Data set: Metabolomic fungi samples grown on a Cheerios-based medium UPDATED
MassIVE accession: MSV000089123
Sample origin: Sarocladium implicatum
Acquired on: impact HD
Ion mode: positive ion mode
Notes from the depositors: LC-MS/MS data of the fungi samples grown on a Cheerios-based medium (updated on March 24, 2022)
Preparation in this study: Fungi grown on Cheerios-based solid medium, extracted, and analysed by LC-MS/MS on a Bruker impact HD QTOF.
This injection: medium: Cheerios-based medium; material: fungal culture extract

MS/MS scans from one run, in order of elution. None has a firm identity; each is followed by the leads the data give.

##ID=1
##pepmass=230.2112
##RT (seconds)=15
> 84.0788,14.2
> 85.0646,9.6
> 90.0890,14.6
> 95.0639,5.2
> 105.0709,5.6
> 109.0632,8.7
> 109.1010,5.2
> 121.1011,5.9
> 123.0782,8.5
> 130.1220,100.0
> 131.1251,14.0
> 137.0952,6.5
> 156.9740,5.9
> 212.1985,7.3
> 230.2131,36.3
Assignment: C13H28NO2+; most likely C13H27NO2 as [M+H]+. No structure assigned. Confidence 0.78.
Chance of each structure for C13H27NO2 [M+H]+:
- 0.16 CC1CC(C)(C)OC(C(C)(C)CN(C)C)O1
- 0.84 something else

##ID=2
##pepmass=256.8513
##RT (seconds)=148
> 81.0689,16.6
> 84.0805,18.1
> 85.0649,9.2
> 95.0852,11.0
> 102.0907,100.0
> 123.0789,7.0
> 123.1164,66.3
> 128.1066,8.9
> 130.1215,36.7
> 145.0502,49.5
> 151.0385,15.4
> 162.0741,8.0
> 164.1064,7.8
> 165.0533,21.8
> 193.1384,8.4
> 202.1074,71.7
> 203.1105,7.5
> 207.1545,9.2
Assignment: Unassigned.

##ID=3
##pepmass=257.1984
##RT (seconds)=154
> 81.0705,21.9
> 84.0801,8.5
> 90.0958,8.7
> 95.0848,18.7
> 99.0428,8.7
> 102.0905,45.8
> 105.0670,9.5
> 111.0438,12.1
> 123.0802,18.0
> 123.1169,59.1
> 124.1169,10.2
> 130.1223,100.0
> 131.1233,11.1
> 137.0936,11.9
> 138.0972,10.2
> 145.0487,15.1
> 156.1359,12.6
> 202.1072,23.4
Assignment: Fragments with one fitting formula: 123.1169 C9H15+, 95.0848 C7H11+, 84.0801 C5H10N+, 81.0705 C6H9+.

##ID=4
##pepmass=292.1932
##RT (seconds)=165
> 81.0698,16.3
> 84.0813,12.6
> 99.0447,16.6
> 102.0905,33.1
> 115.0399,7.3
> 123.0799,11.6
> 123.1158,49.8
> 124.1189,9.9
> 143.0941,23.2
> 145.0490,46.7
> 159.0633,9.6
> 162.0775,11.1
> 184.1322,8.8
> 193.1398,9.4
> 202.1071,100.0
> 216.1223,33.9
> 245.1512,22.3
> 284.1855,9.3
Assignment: Fragments with one fitting formula: 99.0447 C5H7O2+, 84.0813 C5H10N+, 81.0698 C6H9+.

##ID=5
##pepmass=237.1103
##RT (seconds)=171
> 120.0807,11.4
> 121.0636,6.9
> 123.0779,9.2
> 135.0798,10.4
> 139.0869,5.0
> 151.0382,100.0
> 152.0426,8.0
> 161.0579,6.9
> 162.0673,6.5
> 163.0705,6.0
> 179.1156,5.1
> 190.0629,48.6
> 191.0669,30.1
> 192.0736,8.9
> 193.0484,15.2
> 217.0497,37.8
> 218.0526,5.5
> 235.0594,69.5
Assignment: Neutral losses: C2H6O to 191.0669. Fragments with one fitting formula: 120.0807 C8H10N+.

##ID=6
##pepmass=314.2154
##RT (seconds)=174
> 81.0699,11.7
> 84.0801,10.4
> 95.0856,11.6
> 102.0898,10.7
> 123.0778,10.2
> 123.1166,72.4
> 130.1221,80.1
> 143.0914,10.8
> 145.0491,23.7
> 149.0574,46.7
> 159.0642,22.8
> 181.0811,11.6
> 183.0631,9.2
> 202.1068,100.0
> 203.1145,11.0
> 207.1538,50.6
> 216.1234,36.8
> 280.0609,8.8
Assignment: Fragments with one fitting formula: 143.0914 C5H11N4O+, 123.1166 C9H15+, 95.0856 C7H11+, 84.0801 C5H10N+, 81.0699 C6H9+.

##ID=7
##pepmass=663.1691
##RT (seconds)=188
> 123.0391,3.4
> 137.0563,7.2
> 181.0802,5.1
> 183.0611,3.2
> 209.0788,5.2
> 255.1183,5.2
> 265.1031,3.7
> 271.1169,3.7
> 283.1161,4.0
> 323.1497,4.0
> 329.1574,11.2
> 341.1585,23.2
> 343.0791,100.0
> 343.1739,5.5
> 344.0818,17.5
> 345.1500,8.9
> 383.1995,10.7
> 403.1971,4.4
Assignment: Best ion formula, uncertain: C32H32NaO14+. Confidence 0.82.

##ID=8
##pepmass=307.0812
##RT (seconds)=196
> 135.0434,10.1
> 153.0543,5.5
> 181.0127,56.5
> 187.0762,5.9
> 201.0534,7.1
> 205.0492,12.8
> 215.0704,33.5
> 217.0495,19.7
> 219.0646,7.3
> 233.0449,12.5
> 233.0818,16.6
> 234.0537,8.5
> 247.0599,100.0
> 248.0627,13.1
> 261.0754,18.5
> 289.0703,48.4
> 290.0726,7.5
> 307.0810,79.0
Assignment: Neutral losses: H2O to 289.0703, CH2O2 to 261.0754, C2H4O2 to 247.0599. Assigned ions: 289.0703 C15H13O6+, 261.0754 C14H13O5+, 247.0599 C13H11O5+, 217.0495 C12H9O4+, 215.0704 C13H11O3+, 181.0127 C8H5O5+. [M+H]+ of C15H14O7; a weak lead is Spororrminone B, CC1(C2CCC(=O)O2)CC(=O)c2c(O)cc(C(=O)O)cc2O1 or something close to it. Confidence 0.50.
Chance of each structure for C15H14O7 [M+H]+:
- 0.35 Spororrminone B, CC1(C2CCC(=O)O2)CC(=O)c2c(O)cc(C(=O)O)cc2O1
- 0.65 something else
